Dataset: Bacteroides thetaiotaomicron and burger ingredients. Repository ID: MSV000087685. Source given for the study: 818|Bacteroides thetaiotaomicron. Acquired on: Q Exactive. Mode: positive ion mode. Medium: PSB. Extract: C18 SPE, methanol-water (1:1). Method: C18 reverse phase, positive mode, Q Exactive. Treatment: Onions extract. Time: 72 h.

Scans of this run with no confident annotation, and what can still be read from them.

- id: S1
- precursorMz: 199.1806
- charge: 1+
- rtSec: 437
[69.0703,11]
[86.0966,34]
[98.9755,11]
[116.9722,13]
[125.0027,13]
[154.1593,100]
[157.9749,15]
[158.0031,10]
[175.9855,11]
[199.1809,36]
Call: Tentative composition C11H23N2O+. May be an in-source fragment.
Peak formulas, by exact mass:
- 199.1809: precursor
- 154.1593: C10H20N+ (loss of CH3NO)
- 86.0966: C5H12N+
- 69.0703: C5H9+

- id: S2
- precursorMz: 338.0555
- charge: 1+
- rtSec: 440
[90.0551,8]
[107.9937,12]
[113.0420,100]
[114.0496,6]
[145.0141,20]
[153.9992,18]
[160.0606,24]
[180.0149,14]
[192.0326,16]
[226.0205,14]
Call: Tentative composition C12H20NO4S3+.
Peak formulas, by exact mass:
- 226.0205: C6H12NO4S2+
- 192.0326: C6H10NO4S+
- 180.0149: C5H10NO2S2+
- 160.0606: C6H10NO4+
- 153.9992: C3H8NO2S2+
- 145.0141: C6H9S2+
- 113.0420: C6H9S+
- 107.9937: C2H6NS2+
- 90.0551: C3H8NO2+

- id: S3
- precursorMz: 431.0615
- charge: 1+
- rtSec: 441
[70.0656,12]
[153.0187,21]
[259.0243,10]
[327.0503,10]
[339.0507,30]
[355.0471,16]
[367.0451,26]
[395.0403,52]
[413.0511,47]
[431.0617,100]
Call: Mass differences fit H2O to 413.0511, 2 H2O to 395.0403, CH2O2 + H2O to 367.0451. By mass alone: 70.0656 C4H8N+. Possible markers: 70.0656 (proline immonium).

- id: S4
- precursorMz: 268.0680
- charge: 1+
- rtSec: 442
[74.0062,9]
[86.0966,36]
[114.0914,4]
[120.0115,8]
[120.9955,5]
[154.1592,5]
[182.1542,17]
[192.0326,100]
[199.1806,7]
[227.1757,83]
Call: By mass alone: 86.0966 C5H12N+. Possible markers: 86.0966 (leucine or isoleucine immonium).

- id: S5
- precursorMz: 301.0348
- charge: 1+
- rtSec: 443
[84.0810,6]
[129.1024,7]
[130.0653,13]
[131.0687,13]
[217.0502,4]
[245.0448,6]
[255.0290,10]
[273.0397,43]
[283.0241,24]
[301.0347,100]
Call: Mass differences fit H2O to 283.0241, CO to 273.0397, CH2O2 to 255.0290. Tentative formulas, best first: C7H15N2O7P2+ 0.60. If right, neutral C7H14N2O7P2, [M+H]+. Under C7H15N2O7P2+: fragments: 283.0241 C7H13N2O6P2+, 273.0397 C6H15N2O6P2+, 255.0290 C6H13N2O5P2+, 245.0448 C5H15N2O5P2+, 217.0502 C4H15N2O4P2+, 129.1024 C6H13N2O+, 84.0810 C5H10N+.

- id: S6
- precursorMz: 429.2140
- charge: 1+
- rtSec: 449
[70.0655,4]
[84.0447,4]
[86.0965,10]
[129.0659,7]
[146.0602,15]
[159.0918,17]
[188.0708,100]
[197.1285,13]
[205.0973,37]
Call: Likely formula C22H28N4O5 ([M+H]+, ion C22H29N4O5+).
Peak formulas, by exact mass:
- 205.0973: C11H13N2O2+
- 197.1285: C10H17N2O2+
- 188.0708: C11H10NO2+
- 159.0918: C10H11N2+
- 146.0602: C9H8NO+
- 129.0659: C5H9N2O2+
- 86.0965: C5H12N+
Structure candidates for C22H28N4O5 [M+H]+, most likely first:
- CCC(C)C(NC(=O)C1CCC(=O)N1)C(=O)NC(Cc1c[nH]c2ccccc12)C(=O)O (in silico) (14%)
- none of these (86%)

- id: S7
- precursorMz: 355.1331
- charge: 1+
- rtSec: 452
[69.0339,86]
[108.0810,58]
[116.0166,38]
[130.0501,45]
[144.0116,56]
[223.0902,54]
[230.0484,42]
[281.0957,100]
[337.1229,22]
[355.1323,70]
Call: Likely formula C16H22N2O5S ([M+H]+, ion C16H23N2O5S+).
Peak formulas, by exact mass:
- 355.1323: precursor
- 337.1229: C16H21N2O4S+ (loss of H2O)
- 281.0957: C13H17N2O3S+ (loss of C3H6O2)
- 230.0484: C9H12NO4S+
- 223.0902: C11H15N2OS+
- 144.0116: C5H6NO2S+
- 130.0501: C5H8NO3+
- 116.0166: C4H6NOS+
- 108.0810: C7H10N+
- 69.0339: C4H5O+

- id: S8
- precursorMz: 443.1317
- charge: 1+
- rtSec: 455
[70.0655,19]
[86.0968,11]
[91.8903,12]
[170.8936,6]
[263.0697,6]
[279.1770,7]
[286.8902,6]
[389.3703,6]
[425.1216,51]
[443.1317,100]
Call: Mass differences fit H2O to 425.1216. By mass alone: 86.0968 C5H12N+, 70.0655 C4H8N+. Possible markers: 86.0968 (leucine or isoleucine immonium), 70.0655 (proline immonium).

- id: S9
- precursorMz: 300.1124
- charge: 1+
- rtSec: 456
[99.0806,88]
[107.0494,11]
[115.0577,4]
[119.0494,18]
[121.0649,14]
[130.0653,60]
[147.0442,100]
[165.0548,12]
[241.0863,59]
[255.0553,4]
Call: By mass alone: 130.0653 C9H8N+, 121.0649 C8H9O+, 107.0494 C7H7O+, 99.0806 C6H11O+. Possible markers: 130.0653 (indole methylene).

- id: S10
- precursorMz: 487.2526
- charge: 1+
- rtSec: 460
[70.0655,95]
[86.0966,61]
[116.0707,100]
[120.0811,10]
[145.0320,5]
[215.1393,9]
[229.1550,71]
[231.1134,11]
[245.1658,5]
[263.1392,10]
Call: By mass alone: 120.0811 C8H10N+, 116.0707 C5H10NO2+, 86.0966 C5H12N+, 70.0655 C4H8N+. Possible markers: 86.0966 (leucine or isoleucine immonium), 70.0655 (proline immonium).

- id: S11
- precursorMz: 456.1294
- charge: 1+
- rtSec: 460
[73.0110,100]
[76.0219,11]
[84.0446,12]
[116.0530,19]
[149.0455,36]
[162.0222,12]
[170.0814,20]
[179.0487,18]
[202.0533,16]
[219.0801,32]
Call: Likely formula C16H29N3O6S3 ([M+H]+, ion C16H30N3O6S3+).
Peak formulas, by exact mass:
- 202.0533: C8H12NO3S+
- 170.0814: C8H12NO3+
- 162.0222: C5H8NO3S+
- 116.0530: C5H10NS+
- 84.0446: C4H6NO+
- 76.0219: C2H6NS+
- 73.0110: C3H5S+
Structure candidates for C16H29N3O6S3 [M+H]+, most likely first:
- CCCSSC(CC)SCC(NC(=O)CCC(N)C(=O)O)C(=O)NCC(=O)O (in silico) (11%)
- none of these (89%)

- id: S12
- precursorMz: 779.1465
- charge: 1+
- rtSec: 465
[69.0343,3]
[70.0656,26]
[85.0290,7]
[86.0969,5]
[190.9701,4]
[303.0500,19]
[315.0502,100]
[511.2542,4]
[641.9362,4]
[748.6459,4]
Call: By mass alone: 85.0290 C4H5O2+, 70.0656 C4H8N+. Possible markers: 70.0656 (proline immonium).

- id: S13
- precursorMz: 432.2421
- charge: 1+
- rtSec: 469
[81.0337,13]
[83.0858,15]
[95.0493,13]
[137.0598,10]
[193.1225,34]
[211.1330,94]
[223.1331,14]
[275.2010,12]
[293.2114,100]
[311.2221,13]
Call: Tentative composition C21H38NO6S+.
Peak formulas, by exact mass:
- 311.2221: C18H31O4+
- 293.2114: C18H29O3+
- 275.2010: C18H27O2+
- 223.1331: C13H19O3+
- 211.1330: C12H19O3+
- 193.1225: C12H17O2+
- 137.0598: C8H9O2+
- 95.0493: C6H7O+
- 83.0858: C6H11+
- 81.0337: C5H5O+

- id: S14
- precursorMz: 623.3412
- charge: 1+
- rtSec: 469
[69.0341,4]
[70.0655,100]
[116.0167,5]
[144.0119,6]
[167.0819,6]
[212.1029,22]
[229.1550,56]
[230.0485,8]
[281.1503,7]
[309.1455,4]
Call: Tentative composition C29H47N6O9+.
Peak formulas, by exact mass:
- 229.1550: C11H21N2O3+
- 212.1029: C9H14N3O3+
- 167.0819: C8H11N2O2+
- 70.0655: C4H8N+

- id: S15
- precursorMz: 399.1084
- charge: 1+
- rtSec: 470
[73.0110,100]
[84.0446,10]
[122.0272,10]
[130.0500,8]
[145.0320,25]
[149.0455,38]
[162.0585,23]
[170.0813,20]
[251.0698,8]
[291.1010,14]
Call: Tentative composition C14H27N2O5S3+. Likely class: Carboxylic acids and derivatives.
Peak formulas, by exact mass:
- 291.1010: C11H19N2O5S+
- 170.0813: C8H12NO3+
- 162.0585: C6H12NO2S+
- 145.0320: C6H9O2S+
- 130.0500: C5H8NO3+
- 122.0272: C3H8NO2S+
- 84.0446: C4H6NO+
- 73.0110: C3H5S+
Structure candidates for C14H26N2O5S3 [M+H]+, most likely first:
- CCCSSC(CC)SCC(NC(=O)CCC(N)C(=O)O)C(=O)O (in silico) (17%)
- none of these (83%)

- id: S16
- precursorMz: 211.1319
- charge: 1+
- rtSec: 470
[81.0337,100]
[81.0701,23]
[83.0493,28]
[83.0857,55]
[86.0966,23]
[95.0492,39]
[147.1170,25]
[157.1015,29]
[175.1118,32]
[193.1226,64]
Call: Mass differences fit 2 H2O to 175.1118, CH2O2 + H2O to 147.1170. By mass alone: 147.1170 C11H15+, 95.0492 C6H7O+, 86.0966 C5H12N+, 83.0857 C6H11+, 83.0493 C5H7O+, 81.0701 C6H9+, 81.0337 C5H5O+. Possible markers: 86.0966 (leucine or isoleucine immonium).

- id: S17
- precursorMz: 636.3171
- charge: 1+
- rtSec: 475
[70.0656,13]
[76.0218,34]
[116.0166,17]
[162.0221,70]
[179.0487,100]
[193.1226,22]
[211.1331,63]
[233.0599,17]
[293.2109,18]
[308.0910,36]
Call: Likely formula C28H49N3O11S ([M+H]+, ion C28H50N3O11S+). This scan alone may not settle the call.
Peak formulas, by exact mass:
- 308.0910: C10H18N3O6S+
- 293.2109: C18H29O3+
- 211.1331: C12H19O3+
- 193.1226: C12H17O2+
- 162.0221: C5H8NO3S+
- 116.0166: C4H6NOS+
- 76.0218: C2H6NS+
- 70.0656: C4H8N+

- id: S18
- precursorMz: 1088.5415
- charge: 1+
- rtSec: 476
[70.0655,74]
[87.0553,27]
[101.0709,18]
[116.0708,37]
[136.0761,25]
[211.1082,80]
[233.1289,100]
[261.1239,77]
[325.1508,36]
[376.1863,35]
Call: Tentative composition C53H74N11O14+.
Peak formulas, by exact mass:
- 376.1863: C19H26N3O5+
- 325.1508: C14H21N4O5+
- 261.1239: C14H17N2O3+
- 233.1289: C13H17N2O2+
- 211.1082: C10H15N2O3+
- 136.0761: C8H10NO+
- 116.0708: C5H10NO2+
- 101.0709: C4H9N2O+
- 87.0553: C3H7N2O+
- 70.0655: C4H8N+

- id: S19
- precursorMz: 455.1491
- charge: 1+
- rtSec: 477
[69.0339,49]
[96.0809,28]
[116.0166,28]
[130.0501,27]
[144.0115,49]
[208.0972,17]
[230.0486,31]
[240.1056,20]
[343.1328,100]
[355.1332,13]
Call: Tentative formulas, best first: C20H27N2O8S+ 0.60. If right, neutral C20H26N2O8S, [M+H]+. Under C20H27N2O8S+: peaks explained: 355.1332 C16H23N2O5S+, 343.1328 C15H23N2O5S+, 240.1056 C12H18NO2S+, 230.0486 C9H12NO4S+, 208.0972 C11H14NO3+, 144.0115 C5H6NO2S+, 130.0501 C5H8NO3+, 116.0166 C4H6NOS+, 96.0809 C6H10N+, 69.0339 C4H5O+.

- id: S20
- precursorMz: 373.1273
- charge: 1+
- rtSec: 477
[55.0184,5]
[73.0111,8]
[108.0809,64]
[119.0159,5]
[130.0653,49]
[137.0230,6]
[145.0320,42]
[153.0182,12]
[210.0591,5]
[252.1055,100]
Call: By mass alone: 137.0230 C7H5O3+, 130.0653 C9H8N+, 108.0809 C7H10N+. Possible markers: 130.0653 (indole methylene).

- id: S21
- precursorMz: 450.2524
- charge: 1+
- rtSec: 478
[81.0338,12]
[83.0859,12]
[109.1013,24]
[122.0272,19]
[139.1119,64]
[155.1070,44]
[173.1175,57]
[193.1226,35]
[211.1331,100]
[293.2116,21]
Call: Likely formula C21H39NO7S ([M+H]+, ion C21H40NO7S+).
Peak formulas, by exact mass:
- 293.2116: C18H29O3+
- 211.1331: C12H19O3+
- 193.1226: C12H17O2+
- 173.1175: C9H17O3+
- 155.1070: C9H15O2+
- 139.1119: C9H15O+
- 122.0272: C3H8NO2S+
- 109.1013: C8H13+
- 83.0859: C6H11+
- 81.0338: C5H5O+

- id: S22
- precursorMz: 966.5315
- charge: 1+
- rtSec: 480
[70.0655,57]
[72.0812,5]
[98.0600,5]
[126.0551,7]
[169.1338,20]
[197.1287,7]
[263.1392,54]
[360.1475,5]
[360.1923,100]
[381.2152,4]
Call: Tentative composition C48H72N9O12+.
Peak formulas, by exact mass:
- 381.2152: C19H25N8O+
- 360.1923: C19H26N3O4+
- 360.1475: C8H22N7O9+
- 263.1392: C14H19N2O3+
- 197.1287: C10H17N2O2+
- 169.1338: C9H17N2O+
- 126.0551: C6H8NO2+
- 98.0600: C5H8NO+
- 72.0812: C4H10N+
- 70.0655: C4H8N+

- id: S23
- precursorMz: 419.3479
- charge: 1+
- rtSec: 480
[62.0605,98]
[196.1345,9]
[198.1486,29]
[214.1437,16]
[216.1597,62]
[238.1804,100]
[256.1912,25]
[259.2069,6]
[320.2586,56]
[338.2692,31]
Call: By mass alone: 62.0605 C2H8NO+. Tentative formulas, best first: C22H47N2O5+ 0.08.

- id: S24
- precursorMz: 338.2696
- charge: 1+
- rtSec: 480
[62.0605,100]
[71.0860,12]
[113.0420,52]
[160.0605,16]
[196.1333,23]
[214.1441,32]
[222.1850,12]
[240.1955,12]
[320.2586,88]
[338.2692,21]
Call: Tentatively the lipid NAE 18:3;O (C20H35NO3, [M+H]+).
Peak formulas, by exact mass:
- 338.2692: precursor
- 320.2586: C20H34NO2+ (loss of H2O)
- 240.1955: C14H26NO2+ (loss of C6H10O)
- 222.1850: C14H24NO+
- 214.1441: C11H20NO3+
- 196.1333: C11H18NO2+
- 71.0860: C5H11+
- 62.0605: C2H8NO+

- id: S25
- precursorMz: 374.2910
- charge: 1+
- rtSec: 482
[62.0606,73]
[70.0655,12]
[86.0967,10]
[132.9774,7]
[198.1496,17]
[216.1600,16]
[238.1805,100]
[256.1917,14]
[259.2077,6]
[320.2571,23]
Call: The ion is C20H40NO5+.
Peak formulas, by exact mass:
- 256.1917: C14H26NO3+
- 216.1600: C11H22NO3+
- 198.1496: C11H20NO2+
- 86.0967: C5H12N+
- 70.0655: C4H8N+
- 62.0606: C2H8NO+

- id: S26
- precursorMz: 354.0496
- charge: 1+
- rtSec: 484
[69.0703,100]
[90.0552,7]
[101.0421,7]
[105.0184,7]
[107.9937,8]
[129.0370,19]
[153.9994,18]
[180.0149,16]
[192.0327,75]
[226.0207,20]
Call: Tentative composition C12H20NO5S3+.
Peak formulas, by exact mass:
- 226.0207: C6H12NO4S2+
- 192.0327: C6H10NO4S+
- 180.0149: C5H10NO2S2+
- 153.9994: C3H8NO2S2+
- 129.0370: C6H9OS+
- 105.0184: C3H5O4+
- 101.0421: C5H9S+
- 90.0552: C3H8NO2+
- 69.0703: C5H9+

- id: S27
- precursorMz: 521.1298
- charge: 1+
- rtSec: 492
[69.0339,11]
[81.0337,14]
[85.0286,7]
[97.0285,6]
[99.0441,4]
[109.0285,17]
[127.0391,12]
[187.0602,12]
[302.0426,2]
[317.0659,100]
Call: Likely formula C24H24O13 ([M+H]+, ion C24H25O13+). Likely class: Flavonoids.
Peak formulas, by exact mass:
- 317.0659: C16H13O7+
- 187.0602: C8H11O5+
- 127.0391: C6H7O3+
- 109.0285: C6H5O2+
- 97.0285: C5H5O2+
- 85.0286: C4H5O2+
- 81.0337: C5H5O+
- 69.0339: C4H5O+
Structure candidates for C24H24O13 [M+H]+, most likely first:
- isorhamnetin 3-(6''-acetylgalactoside), COc1cc(-c2oc3cc(O)cc(O)c3c(=O)c2OC2OC(COC(C)=O)C(O)C(O)C2O)ccc1O (15%)
- none of these (85%)

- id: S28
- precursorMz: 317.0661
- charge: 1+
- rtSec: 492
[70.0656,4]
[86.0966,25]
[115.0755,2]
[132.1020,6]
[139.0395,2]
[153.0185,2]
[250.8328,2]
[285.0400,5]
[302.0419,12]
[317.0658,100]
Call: Mass differences fit CH4O to 285.0400. By mass alone: 139.0395 C7H7O3+, 132.1020 C6H14NO2+, 115.0755 C6H11O2+, 86.0966 C5H12N+, 70.0656 C4H8N+. Possible markers: 86.0966 (leucine or isoleucine immonium), 70.0656 (proline immonium).

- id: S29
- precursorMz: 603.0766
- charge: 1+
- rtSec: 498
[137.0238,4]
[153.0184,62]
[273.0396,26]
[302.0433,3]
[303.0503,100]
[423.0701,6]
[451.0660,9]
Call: Tentative composition C30H19O14+.
Peak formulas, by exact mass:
- 451.0660: C23H15O10+
- 303.0503: C15H11O7+
- 273.0396: C14H9O6+
- 153.0184: C7H5O4+
- 137.0238: C7H5O3+
Structure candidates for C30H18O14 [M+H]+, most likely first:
- O=C1c2c(O)cc(O)cc2OC2(c3ccc(O)c(O)c3)Oc3ccc(-c4oc5cc(O)cc(O)c5c(=O)c4O)cc3OC12O (43%)
- O=C1c2c(O)cc(O)cc2OC2(c3ccc(O)c(O)c3)Oc3cc(-c4oc5cc(O)cc(O)c5c(=O)c4O)ccc3OC12O (9%)
- none of these (48%)

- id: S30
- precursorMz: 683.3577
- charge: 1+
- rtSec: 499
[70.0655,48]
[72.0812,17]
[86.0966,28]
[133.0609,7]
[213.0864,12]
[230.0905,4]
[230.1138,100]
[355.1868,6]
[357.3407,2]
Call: By mass alone: 86.0966 C5H12N+, 72.0812 C4H10N+, 70.0655 C4H8N+. Possible markers: 86.0966 (leucine or isoleucine immonium), 70.0655 (proline immonium).
